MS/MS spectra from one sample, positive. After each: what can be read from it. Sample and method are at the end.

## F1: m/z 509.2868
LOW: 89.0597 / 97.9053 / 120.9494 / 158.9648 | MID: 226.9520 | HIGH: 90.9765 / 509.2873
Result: The ion is C29H42NaO6+. This ion alone may not settle the call. Retention time: 458 s.

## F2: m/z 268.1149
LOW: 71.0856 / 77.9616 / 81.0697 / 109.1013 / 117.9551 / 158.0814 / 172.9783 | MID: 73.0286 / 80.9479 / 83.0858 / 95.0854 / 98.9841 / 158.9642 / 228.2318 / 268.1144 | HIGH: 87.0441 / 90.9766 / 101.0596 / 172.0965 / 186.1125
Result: Small ions: 101.0596 C5H9O2+, 95.0854 C7H11+, 87.0441 C4H7O2+, 83.0858 C6H11+, 73.0286 C3H5O2+. Formula: undetermined. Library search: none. Retention time: 461 s.

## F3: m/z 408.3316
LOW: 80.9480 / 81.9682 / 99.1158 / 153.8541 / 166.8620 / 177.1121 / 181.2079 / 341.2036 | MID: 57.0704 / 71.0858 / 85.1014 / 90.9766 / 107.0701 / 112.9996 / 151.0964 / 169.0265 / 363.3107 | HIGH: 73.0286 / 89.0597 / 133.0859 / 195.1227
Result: [M+NH4]+ of C21H42O6; a weak lead is 2-[2-[2-(2-dodecoxyethoxy)ethoxy]ethoxy]ethyl formate, CCCCCCCCCCCCOCCOCCOCCOCCOC=O or something close to it. Retention time: 461 s.
Peak assignments: 363.3107 C20H43O5+; 195.1227 C8H19O5+; 151.0964 C6H15O4+; 107.0701 C4H11O3+; 85.1014 C6H13+; 73.0286 C3H5O2+; 71.0858 C5H11+; 57.0704 C4H9+
Candidates for C21H42O6 [M+NH4]+, with the chance of each: 69% 2-[2-[2-(2-dodecoxyethoxy)ethoxy]ethoxy]ethyl formate, CCCCCCCCCCCCOCCOCCOCCOCCOC=O; 31% not listed

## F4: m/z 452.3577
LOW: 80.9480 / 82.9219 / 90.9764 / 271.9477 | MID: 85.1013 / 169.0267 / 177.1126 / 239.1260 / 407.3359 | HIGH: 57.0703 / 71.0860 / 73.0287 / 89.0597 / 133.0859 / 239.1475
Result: Likely formula C23H46O7 ([M+NH4]+, ion C23H50NO7+). Retention time: 457 s.
Peak assignments: 407.3359 C22H47O6+; 177.1126 C8H17O4+; 133.0859 C6H13O3+; 89.0597 C4H9O2+; 85.1013 C6H13+; 73.0287 C3H5O2+; 71.0860 C5H11+; 57.0703 C4H9+
Candidates for C23H46O7 [M+NH4]+, with the chance of each: 9% CCCCCCCCCCCCOCCOCCOCCOCCOCCOC=O (in silico); 7% C=CCCCCCCCCCOCCOCCOCCOCCOCCOCCO; 84% not listed

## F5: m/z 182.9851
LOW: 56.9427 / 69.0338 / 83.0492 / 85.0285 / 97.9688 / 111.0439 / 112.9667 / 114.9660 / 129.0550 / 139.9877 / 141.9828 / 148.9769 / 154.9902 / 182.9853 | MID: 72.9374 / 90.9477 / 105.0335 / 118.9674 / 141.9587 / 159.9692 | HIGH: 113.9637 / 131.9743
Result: Likely inorganic or metal-containing ion. Retention time: 455 s.

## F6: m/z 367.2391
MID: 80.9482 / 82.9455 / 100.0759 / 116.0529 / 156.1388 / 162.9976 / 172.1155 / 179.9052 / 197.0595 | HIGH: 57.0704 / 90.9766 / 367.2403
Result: Small ions: 156.1388 C9H18NO+, 100.0759 C5H10NO+, 57.0704 C4H9+. Formula: undetermined. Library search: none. Retention time: 454 s.

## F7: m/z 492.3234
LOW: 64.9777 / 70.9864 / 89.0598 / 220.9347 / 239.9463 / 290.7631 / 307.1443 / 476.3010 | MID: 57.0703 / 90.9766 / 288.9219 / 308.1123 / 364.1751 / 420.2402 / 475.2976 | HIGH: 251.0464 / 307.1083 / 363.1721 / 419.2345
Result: [M+NH4]+ of C28H43O4P; best candidate, uncertain: bis(2,4-ditert-butylphenyl) hydrogen phosphate, CC(C)(C)c1ccc(OP(=O)(O)Oc2ccc(C(C)(C)C)cc2C(C)(C)C)c(C(C)(C)C)c1. Retention time: 461 s.
Peak assignments: 475.2976 C28H44O4P+; 419.2345 C24H36O4P+; 363.1721 C20H28O4P+; 307.1083 C16H20O4P+; 251.0464 C12H12O4P+; 57.0703 C4H9+
Candidates for C28H43O4P [M+NH4]+, with the chance of each: 64% bis(2,4-ditert-butylphenyl) hydrogen phosphate, CC(C)(C)c1ccc(OP(=O)(O)Oc2ccc(C(C)(C)C)cc2C(C)(C)C)c(C(C)(C)C)c1; 4% bis(2,6-ditert-butylphenyl) hydrogen phosphate, CC(C)(C)c1cccc(C(C)(C)C)c1OP(=O)(O)Oc1c(C(C)(C)C)cccc1C(C)(C)C; 3% bis(3,5-ditert-butylphenyl) hydrogen phosphate, CC(C)(C)c1cc(OP(=O)(O)Oc2cc(C(C)(C)C)cc(C(C)(C)C)c2)cc(C(C)(C)C)c1; 29% not listed

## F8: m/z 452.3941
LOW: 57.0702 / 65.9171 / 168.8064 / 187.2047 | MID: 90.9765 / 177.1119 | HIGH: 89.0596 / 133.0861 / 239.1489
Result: [M+NH4]+ of C24H50O6; probably CCCCCCCCCCCCCCOCCOCCOCCOCCOCCO or a near isomer. Retention time: 462 s.
Peak assignments: 239.1489 C10H23O6+; 57.0702 C4H9+
Candidates for C24H50O6 [M+NH4]+, with the chance of each: 74% CCCCCCCCCCCCCCOCCOCCOCCOCCOCCO; 26% not listed

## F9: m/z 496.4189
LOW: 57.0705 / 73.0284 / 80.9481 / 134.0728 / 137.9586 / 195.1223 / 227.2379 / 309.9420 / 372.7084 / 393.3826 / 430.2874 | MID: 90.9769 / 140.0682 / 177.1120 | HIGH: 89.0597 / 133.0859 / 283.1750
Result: Likely formula C26H54O7 ([M+NH4]+, ion C26H58NO7+). Likely class: Organooxygen compounds. Retention time: 459 s.
Peak assignments: 283.1750 C12H27O7+
Candidates for C26H54O7 [M+NH4]+, with the chance of each: 30% 3,6,9,12,15,18-Hexaoxadotriacontan-1-ol, CCCCCCCCCCCCCCOCCOCCOCCOCCOCCOCCO; 7% CCCCCCCCCCCCC(C)OCCOCCOCCOCCOCCOCCO (in silico); 63% not listed

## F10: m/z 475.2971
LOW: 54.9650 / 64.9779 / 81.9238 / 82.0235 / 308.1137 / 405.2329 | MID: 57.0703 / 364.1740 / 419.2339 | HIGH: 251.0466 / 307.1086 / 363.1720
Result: [M+H]+ of C28H43O4P; best candidate, uncertain: bis(2,4-ditert-butylphenyl) hydrogen phosphate, CC(C)(C)c1ccc(OP(=O)(O)Oc2ccc(C(C)(C)C)cc2C(C)(C)C)c(C(C)(C)C)c1. Likely class: Organic phosphoric acids and derivatives. Retention time: 459 s.
Peak assignments: 419.2339 C24H36O4P+; 363.1720 C20H28O4P+; 307.1086 C16H20O4P+; 251.0466 C12H12O4P+; 57.0703 C4H9+
Candidates for C28H43O4P [M+H]+, with the chance of each: 58% bis(2,4-ditert-butylphenyl) hydrogen phosphate, CC(C)(C)c1ccc(OP(=O)(O)Oc2ccc(C(C)(C)C)cc2C(C)(C)C)c(C(C)(C)C)c1; 42% not listed

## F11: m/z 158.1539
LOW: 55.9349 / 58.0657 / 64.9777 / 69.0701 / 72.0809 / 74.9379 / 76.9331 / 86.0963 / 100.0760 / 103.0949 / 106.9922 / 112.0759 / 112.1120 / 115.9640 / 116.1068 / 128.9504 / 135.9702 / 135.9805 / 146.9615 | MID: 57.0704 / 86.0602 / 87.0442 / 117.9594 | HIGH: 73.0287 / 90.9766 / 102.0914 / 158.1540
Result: Tentative composition C9H20NO+. Retention time: 456 s.

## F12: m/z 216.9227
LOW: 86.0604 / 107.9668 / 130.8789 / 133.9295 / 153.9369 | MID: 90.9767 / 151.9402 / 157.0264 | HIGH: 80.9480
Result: Reads as salt cluster ion (C2H2O4ClNa4+). Retention time: 455 s.

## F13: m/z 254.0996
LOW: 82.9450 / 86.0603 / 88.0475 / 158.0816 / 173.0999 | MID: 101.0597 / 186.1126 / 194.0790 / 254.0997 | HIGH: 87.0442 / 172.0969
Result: [M+Na]+ of C10H17NO5; best candidate, uncertain: 2-[acetyl(2-acetyloxyethyl)amino]ethyl acetate, CC(=O)OCCN(CCOC(C)=O)C(C)=O. Retention time: 448 s.
Peak assignments: 254.0997 C10H17NNaO5+ (precursor); 194.0790 C8H13NNaO3+; 186.1126 C9H16NO3+; 172.0969 C8H14NO3+; 101.0597 C5H9O2+; 87.0442 C4H7O2+
Candidates for C10H17NO5 [M+Na]+, with the chance of each: 65% 2-[acetyl(2-acetyloxyethyl)amino]ethyl acetate, CC(=O)OCCN(CCOC(C)=O)C(C)=O; 35% not listed

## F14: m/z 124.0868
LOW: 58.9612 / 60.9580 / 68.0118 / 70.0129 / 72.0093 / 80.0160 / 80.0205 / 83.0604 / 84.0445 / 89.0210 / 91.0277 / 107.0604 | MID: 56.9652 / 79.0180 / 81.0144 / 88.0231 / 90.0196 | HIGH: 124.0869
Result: Tentative composition C6H10N3+. Retention time: 459 s.

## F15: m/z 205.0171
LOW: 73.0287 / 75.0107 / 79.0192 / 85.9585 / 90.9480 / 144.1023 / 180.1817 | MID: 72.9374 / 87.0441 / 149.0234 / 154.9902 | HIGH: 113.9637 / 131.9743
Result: Likely inorganic or metal-containing ion. Retention time: 451 s.

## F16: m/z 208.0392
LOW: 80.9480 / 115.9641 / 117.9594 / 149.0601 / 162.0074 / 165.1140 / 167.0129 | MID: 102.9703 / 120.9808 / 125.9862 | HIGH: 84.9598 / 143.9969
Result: Reads as calcium adduct ion (CaC7H10N3O2+). Retention time: 450 s.

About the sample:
Organism: Mus musculus
MS platform: Q Exactive
Study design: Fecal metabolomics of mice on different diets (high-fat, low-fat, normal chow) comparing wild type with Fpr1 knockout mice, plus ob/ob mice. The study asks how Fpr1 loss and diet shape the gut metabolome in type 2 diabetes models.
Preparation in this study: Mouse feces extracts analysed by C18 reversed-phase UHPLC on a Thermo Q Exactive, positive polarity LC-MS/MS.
Material: feces
Medium: high-fat diet
Study: SEED - Fpr1
Accession: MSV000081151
